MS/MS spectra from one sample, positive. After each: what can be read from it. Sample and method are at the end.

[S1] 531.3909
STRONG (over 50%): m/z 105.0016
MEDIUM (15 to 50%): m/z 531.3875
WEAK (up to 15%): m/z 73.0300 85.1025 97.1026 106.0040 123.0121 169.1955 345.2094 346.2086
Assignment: Fragments with one fitting formula: 85.1025 C6H13+, 73.0300 C3H5O2+. It comes off at 7.5 min.

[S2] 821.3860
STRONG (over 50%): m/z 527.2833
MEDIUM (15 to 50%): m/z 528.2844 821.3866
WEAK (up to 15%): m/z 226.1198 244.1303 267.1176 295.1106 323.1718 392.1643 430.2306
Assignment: C37H57N8O11S+; most likely C37H56N8O11S as [M+H]+. No structure assigned. It comes off at 3.0 min.
Peaks:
  226.1198 = C10H16N3O3+
  244.1303 = C10H18N3O4+
  821.3866 = C37H57N8O11S+ precursor
Candidates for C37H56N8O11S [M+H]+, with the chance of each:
  14% CC(C)C(NC(=O)C(CO)NC(=O)C(CCC(N)=O)NC(=O)C1CCCN1C(=O)C1CCCN1C(=O)C(Cc1ccccc1)NC(=O)C(N)CCS(C)=O)C(=O)O (in silico)
  86% other

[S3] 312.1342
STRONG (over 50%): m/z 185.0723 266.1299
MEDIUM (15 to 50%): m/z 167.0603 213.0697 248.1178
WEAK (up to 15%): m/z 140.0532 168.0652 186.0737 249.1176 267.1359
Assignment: [M+H]+ of C17H17N3O3; best candidate, uncertain: CC(C)C(NC(=O)c1cc2c(cn1)[nH]c1ccccc12)C(=O)O. It comes off at 4.5 min.
Peaks:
  185.0723 = C11H9N2O+
  248.1178 = C13H16N2O3+•
  266.1299 = C16H16N3O+
Candidates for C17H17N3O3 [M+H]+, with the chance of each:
  58% CC(C)C(NC(=O)c1cc2c(cn1)[nH]c1ccccc12)C(=O)O
  5% CC(C)C(NC(=O)c1nccc2c1[nH]c1ccccc12)C(=O)O (in silico)
  37% other

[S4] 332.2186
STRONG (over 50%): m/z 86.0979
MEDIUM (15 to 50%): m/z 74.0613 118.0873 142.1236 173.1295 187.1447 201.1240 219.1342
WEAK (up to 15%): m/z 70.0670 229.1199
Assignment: Tentatively Ile-Thr-Val, CCC(C)C(N)C(=O)NC(C(=O)NC(C(=O)O)C(C)C)C(C)O or a related isomer (C15H29N3O5, [M+H]+). Class: Polypeptides. It comes off at 2.6 min.
Peaks:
  74.0613 = C3H8NO+
  86.0979 = C5H12N+
  118.0873 = C5H12NO2+
  142.1236 = C8H16NO+
  173.1295 = C8H17N2O2+
  187.1447 = C9H19N2O2+
  201.1240 = C9H17N2O3+
  219.1342 = C9H19N2O4+
  229.1199 = C10H17N2O4+
Candidates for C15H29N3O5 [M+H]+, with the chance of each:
  41% Ile-Thr-Val, CCC(C)C(N)C(=O)NC(C(=O)NC(C(=O)O)C(C)C)C(C)O
  7% Leu-Thr-Val, CC(C)CC(N)C(=O)NC(C(=O)NC(C(=O)O)C(C)C)C(C)O
  52% other

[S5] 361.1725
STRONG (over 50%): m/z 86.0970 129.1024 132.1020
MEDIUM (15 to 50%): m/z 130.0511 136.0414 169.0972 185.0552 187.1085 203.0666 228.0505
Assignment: C14H25N4O7+; most likely C14H24N4O7 as [M+H]+. No structure assigned. This scan alone may not settle the call. It comes off at 0.4 min.
Peaks:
  86.0970 = C5H12N+
  129.1024 = C6H13N2O+
  130.0511 = C5H8NO3+
  132.1020 = C6H14NO2+
  187.1085 = C8H15N2O3+
  203.0666 = C7H11N2O5+
Candidates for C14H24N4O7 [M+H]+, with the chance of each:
  38% Val-Asn-Glu, CC(C)C(N)C(=O)NC(CC(N)=O)C(=O)NC(CCC(=O)O)C(=O)O
  62% other

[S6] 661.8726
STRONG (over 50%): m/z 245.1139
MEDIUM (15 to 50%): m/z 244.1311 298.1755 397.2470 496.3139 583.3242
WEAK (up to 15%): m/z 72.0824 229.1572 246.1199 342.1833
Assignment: Unassigned. It comes off at 3.5 min.

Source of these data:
Species: Escherichia coli
Mass spectrometer: impact HD
Study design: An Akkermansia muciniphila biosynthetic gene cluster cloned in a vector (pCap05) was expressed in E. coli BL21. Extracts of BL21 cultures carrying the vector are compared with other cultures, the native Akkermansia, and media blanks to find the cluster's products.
Strain: BL21
Extract: methanol-water (4:1)
Genotype: carries pCap05 vector with Akkermansia BGC
Dataset: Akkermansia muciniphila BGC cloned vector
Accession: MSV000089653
